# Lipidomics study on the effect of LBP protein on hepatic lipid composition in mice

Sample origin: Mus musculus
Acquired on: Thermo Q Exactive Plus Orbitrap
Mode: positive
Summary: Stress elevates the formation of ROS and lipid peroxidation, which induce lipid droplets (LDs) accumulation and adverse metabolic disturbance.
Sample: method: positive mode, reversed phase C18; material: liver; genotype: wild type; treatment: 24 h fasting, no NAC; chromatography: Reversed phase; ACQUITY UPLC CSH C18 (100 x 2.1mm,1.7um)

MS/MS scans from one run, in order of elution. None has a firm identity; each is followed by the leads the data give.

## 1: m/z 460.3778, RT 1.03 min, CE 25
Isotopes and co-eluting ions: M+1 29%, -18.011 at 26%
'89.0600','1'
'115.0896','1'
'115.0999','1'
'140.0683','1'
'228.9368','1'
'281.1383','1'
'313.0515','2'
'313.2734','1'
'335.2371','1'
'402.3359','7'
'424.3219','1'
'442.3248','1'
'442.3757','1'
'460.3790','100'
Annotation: Best ion formula, uncertain: C29H50NO3+. A better scan would help confirm this.
Peak formulas, by exact mass: 313.2734 C19H37O3+; 402.3359 C26H44NO2+ (C3H6O lost); 460.3790 precursor

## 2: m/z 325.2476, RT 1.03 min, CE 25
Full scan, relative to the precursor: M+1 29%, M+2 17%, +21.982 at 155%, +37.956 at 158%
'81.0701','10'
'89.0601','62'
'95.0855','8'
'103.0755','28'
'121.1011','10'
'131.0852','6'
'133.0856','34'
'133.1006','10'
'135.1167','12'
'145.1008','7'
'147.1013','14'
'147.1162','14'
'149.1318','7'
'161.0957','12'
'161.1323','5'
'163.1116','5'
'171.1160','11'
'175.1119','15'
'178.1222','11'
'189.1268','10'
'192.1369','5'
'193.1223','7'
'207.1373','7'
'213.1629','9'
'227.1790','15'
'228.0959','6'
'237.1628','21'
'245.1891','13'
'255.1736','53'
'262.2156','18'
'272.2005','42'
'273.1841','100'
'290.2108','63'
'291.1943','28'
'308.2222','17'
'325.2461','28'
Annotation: Best ion formula, uncertain: C18H33N2O3+. The call may need more than this one scan.
Peak formulas, by exact mass: 81.0701 C6H9+; 95.0855 C7H11+; 103.0755 C5H11O2+; 121.1011 C9H13+; 131.0852 C10H11+; 133.1006 C10H13+; 135.1167 C10H15+; 145.1008 C11H13+; 147.1013 C7H15O3+; 147.1162 C11H15+; 161.0957 C11H13O+; 161.1323 C12H17+; 163.1116 C11H15O+; 175.1119 C12H15O+; 178.1222 C11H16NO+; 193.1223 C12H17O2+; 227.1790 C17H23+ (CH10N2O3 lost); 272.2005 C18H26NO+ (2 H2O + NH3 lost); 290.2108 C18H28NO2+ (H2O + NH3 lost); 308.2222 C18H30NO3+ (NH3 lost); 325.2461 precursor

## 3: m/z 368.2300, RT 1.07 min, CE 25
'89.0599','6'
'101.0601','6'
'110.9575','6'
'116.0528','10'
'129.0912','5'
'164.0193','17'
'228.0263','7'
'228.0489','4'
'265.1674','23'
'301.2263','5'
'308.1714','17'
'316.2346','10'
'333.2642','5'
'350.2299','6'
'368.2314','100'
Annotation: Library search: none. No confident formula. By mass alone: 129.0912 C7H13O2+, 101.0601 C5H9O2+, 89.0599 C4H9O2+. The spectrum may be mixed.

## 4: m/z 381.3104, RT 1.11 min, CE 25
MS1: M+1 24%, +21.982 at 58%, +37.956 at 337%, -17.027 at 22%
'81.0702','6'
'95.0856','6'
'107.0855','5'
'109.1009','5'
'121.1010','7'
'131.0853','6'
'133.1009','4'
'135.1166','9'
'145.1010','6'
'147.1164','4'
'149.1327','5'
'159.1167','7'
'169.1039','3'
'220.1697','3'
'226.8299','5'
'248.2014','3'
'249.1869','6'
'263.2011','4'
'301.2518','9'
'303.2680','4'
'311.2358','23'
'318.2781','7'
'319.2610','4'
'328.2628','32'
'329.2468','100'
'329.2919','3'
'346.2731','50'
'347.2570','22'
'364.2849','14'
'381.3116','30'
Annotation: Best ion formula, uncertain: C22H41N2O3+. The call may need more than this one scan.

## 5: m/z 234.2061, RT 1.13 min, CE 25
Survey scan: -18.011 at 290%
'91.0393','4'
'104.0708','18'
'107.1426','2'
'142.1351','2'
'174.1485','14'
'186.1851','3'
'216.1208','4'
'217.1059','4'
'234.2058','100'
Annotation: Best ion formula, uncertain: C12H28NO3+.
Peak formulas, by exact mass: 91.0393 C3H7O3+; 104.0708 C4H10NO2+; 174.1485 C9H20NO2+ (C3H8O lost); 186.1851 C11H24NO+ (CH4O2 lost); 234.2058 precursor

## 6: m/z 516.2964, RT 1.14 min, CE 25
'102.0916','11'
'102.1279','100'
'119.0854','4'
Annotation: Likely formula C26H45NO7S ([M+H]+, ion C26H46NO7S+). Class: Steroids and steroid derivatives. A better scan would help confirm this. The spectrum may be mixed.
Peak formulas, by exact mass: 102.0916 C5H12NO+; 102.1279 C6H16N+; 119.0854 C9H11+
Structure candidates for C26H45NO7S [M+H]+, most likely first: taurohyocholic acid, CC(CCC(=O)NCCS(=O)(=O)O)C1CCC2C3C(O)C(O)C4CC(O)CCC4(C)C3CCC12C 0.30; CC(CCC(=O)NCCS(=O)(=O)O)C1CCC2C3(O)CCC4CC(O)CCC4(C)C3CC(O)C12C 0.04; CC(CCC(=O)NCCS(=O)(=O)O)C1CCC2C3CC(O)C4CC(O)CCC4(C)C3CC(O)C12C 0.03; other 0.63

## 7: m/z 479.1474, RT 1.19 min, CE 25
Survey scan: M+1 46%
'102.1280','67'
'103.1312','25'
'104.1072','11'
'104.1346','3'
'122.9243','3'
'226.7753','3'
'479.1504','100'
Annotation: Best ion formula, uncertain: C25H28KO7+. Another ion of the same compound would help confirm this. Some main peaks are unassigned, so the spectrum may be mixed.

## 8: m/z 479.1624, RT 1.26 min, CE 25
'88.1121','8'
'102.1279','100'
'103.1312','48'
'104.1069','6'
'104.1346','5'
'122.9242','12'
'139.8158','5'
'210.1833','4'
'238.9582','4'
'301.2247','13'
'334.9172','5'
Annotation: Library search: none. No confident formula. By mass alone: 104.1069 C5H14NO+, 102.1279 C6H16N+, 88.1121 C5H14N+. The spectrum may be mixed.

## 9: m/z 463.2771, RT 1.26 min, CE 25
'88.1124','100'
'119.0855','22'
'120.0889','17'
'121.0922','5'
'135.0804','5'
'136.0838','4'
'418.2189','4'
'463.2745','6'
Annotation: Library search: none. No confident formula. By mass alone: 119.0855 C9H11+, 88.1124 C5H14N+. The spectrum may be mixed.

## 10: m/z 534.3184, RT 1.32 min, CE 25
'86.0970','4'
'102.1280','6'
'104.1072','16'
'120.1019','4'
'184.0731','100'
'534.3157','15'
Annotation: Likely the lipid PC 18:2 (C26H48NO8P, [M+H]+).
Peak formulas, by exact mass: 102.1280 C6H16N+; 104.1072 C5H14NO+; 184.0731 C5H15NO4P+; 534.3157 precursor

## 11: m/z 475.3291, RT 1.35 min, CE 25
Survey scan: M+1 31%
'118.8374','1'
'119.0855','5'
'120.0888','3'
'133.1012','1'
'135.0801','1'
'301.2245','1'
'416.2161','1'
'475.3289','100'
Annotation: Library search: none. No confident formula. By mass alone: 133.1012 C10H13+, 119.0855 C9H11+.

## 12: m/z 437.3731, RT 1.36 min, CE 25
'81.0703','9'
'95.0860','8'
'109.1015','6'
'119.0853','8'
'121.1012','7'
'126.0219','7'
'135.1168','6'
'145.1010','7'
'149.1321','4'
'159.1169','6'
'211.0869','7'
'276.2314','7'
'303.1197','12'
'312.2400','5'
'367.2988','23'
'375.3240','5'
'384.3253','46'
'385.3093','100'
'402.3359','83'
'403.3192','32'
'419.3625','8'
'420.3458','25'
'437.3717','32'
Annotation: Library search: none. Formula candidates: C26H49N2O3+, score 0.93. If right, neutral C26H48N2O3, [M+H]+. Assuming C26H49N2O3+: fragments: 419.3625 C26H47N2O2+, 402.3359 C26H44NO2+, 384.3253 C26H42NO+, 159.1169 C12H15+, 149.1321 C11H17+, 145.1010 C11H13+, 135.1168 C10H15+, 121.1012 C9H13+, 119.0853 C9H11+, 109.1015 C8H13+, 95.0860 C7H11+, 81.0703 C6H9+. The spectrum may be mixed.

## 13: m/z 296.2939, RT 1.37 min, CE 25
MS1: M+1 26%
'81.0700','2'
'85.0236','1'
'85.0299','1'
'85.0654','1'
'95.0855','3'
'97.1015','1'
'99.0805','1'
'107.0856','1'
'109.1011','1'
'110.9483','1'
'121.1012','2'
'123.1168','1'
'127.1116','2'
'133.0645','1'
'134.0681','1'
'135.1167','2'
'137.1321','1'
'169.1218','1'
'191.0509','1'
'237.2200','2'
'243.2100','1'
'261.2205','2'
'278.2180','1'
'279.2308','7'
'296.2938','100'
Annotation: Best ion formula, uncertain: C19H38NO+. The call may need more than this one scan.
Peak formulas, by exact mass: 81.0700 C6H9+; 85.0654 C5H9O+; 95.0855 C7H11+; 97.1015 C7H13+; 99.0805 C6H11O+; 107.0856 C8H11+; 109.1011 C8H13+; 121.1012 C9H13+; 123.1168 C9H15+; 127.1116 C8H15O+; 135.1167 C10H15+; 137.1321 C10H17+; 296.2938 precursor

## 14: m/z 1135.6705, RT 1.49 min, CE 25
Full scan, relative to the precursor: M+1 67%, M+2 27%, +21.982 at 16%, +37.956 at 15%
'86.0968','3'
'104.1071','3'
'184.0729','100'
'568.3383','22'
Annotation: Best ion formula, uncertain: C60H101N2O14P2+.
Peak formulas, by exact mass: 184.0729 C5H15NO4P+

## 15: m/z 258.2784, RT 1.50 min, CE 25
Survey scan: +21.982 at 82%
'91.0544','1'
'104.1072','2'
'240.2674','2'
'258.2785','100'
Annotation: Composition C16H36NO+; not identified further.

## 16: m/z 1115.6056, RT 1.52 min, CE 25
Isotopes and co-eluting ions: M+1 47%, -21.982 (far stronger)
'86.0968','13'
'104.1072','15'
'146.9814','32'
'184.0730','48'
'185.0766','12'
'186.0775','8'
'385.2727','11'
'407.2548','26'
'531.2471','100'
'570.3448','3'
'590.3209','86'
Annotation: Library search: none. No confident formula. By mass alone: 104.1072 C5H14NO+, 86.0968 C5H12N+.
